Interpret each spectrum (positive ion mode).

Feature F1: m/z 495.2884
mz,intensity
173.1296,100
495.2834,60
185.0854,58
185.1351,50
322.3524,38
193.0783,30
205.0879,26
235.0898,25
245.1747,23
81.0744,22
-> No confident formula. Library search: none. Eluted at 493 s.

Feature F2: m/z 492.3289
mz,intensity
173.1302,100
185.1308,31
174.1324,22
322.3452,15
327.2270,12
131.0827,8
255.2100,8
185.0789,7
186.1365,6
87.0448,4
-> Ion C28H46NO6+, likely [M+NH4]+ of C28H42O6; structure open. Likely class: Prenol lipids. Eluted at 495 s.
Ranked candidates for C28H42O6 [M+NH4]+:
  CC(=O)OCCOCCOCCOC(=O)C1(C)CCCC2(C)c3ccc(C(C)C)cc3CCC12 (in silico) (16%)
  other (84%)
Annotated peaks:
  87.0448 C4H7O2+
  173.1302 C13H17+
  185.0789 C9H13O4+
  185.1308 C14H17+
  255.2100 C19H27+

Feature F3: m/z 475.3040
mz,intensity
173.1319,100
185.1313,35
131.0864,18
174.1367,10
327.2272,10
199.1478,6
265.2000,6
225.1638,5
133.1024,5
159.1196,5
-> Best ion formula, uncertain: C28H43O6+. A better scan would help confirm this. Eluted at 495 s.
Ranked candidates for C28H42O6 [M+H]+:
  Ambruticin, CCC1OC(C(C)=CC(C)C=CC2C(C)C2C=CC2OC(CC(=O)O)CC(O)C2O)CC=C1C (33%)
  C=C1CC23CC1CCC2C1(C)CCC(OC(=O)CC)C(C)(COC(C)=O)C1CC3OC(=O)CC (7%)
  C=C1CCC2C3(C)COC(C)(C)OC3CCC2(C)C1CC=C1C(=O)OCC1OC(=O)CCCC (4%)
  other (56%)
Annotated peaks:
  173.1319 C13H17+
  185.1313 C14H17+
  199.1478 C15H19+
  225.1638 C17H21+
  265.2000 C13H29O5+
  327.2272 C22H31O2+

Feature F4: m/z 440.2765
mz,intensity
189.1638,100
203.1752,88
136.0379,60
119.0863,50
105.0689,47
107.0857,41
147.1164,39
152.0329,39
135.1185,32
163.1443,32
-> Low-mass fragments fit 147.1164 C11H15+, 107.0857 C8H11+. No confident formula. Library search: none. Eluted at 496 s.

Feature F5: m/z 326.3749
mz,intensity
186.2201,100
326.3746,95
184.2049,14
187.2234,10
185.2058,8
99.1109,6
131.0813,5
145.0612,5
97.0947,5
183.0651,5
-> [M]+ of C22H48N; a weak lead is Didecyl-dimethylammonium, CCCCCCCCCC[N+](C)(C)CCCCCCCCCC or something close to it. Likely class: Organonitrogen compounds. A better scan would help confirm this. Eluted at 496 s.
Ranked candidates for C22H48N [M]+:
  Didecyl-dimethylammonium, CCCCCCCCCC[N+](C)(C)CCCCCCCCCC (53%)
  other (47%)
Annotated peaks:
  184.2049 C12H26N+
  186.2201 C12H28N+
  326.3746 C22H48N+ (precursor)

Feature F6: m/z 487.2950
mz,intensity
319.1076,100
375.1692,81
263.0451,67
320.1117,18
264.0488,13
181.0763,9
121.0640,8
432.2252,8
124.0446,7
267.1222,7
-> Best ion formula, uncertain: C29H44O4P+. This spectrum alone may not be enough to confirm it. Eluted at 505 s.
Ranked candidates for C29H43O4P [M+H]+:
  CC(C)(C)c1cc2c(c(C(C)(C)C)c1)OP(=O)(O)Oc1c(cc(C(C)(C)C)cc1C(C)(C)C)C2 (24%)
  CC(C)(C)c1ccc2c(C(C)(C)C)c1Cc1c(C(C)(C)C)ccc(c1C(C)(C)C)OP(=O)(O)O2 (3%)
  other (73%)
Annotated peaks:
  121.0640 C8H9O+
  263.0451 C13H12O4P+
  319.1076 C17H20O4P+
  375.1692 C21H28O4P+

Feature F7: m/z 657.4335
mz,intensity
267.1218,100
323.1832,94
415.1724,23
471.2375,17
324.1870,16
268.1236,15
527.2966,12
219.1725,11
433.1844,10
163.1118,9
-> Tentatively CC(C)(C)c1cc(CCC(=O)OCC(CO)(CO)COC(=O)CCc2cc(C(C)(C)C)c(O)c(C(C)(C)C)c2)cc(C(C)(C)C)c1O (C39H60O8, [M+H]+). Likely class: Benzene and substituted derivatives. Eluted at 507 s.
Ranked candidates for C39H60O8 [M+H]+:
  CC(C)(C)c1cc(CCC(=O)OCC(CO)(CO)COC(=O)CCc2cc(C(C)(C)C)c(O)c(C(C)(C)C)c2)cc(C(C)(C)C)c1O (65%)
  CC(C)(C)c1cc(CCC(=O)OCC(C)(COC(=O)CCc2cc(C(C)(C)C)c(O)c(C(C)(C)C)c2)C(O)O)cc(C(C)(C)C)c1O (7%)
  other (28%)
Annotated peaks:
  163.1118 C11H15O+
  219.1725 C15H23O+
  267.1218 C14H19O5+
  323.1832 C18H27O5+
  415.1724 C23H27O7+
  433.1844 C23H29O8+
  471.2375 C27H35O7+
  527.2966 C31H43O7+

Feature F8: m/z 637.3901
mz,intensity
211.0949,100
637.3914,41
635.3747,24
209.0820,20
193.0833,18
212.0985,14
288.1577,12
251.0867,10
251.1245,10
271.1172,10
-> Best ion formula, uncertain: C35H57O10+. Eluted at 556 s.
Annotated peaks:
  193.0833 C11H13O3+
  211.0949 C11H15O4+
  251.1245 C14H19O4+
  271.1172 C13H19O6+
  637.3914 C35H57O10+ (precursor)

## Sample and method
MS platform: maXis
Study design: Fecal sample LC-MS/MS data from patients with varying inflammatory bowel disease severity.
This injection: run type: blank
Project: IBD Severity
Accession: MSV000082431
